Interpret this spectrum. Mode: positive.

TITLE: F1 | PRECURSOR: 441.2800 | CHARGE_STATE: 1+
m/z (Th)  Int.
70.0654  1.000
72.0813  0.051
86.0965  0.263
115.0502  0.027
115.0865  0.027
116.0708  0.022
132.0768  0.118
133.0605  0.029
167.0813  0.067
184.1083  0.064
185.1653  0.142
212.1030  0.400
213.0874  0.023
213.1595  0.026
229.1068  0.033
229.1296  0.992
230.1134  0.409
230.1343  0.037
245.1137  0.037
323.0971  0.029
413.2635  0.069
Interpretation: Small ions: 167.0813 C8H11N2O2+, 86.0965 C5H12N+, 72.0813 C4H10N+, 70.0654 C4H8N+. Possible markers: 86.0965 (leucine or isoleucine immonium), 70.0654 (proline immonium). RT 0.9 min.

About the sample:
Source given for the study: food fermentation metagenome
Mass spectrometer: Q Exactive
Preparation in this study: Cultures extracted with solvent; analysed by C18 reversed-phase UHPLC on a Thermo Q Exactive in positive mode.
Method: C18 RP-UHPLC positive, Q Exactive
Dataset: cheese cultures - Jan 2018
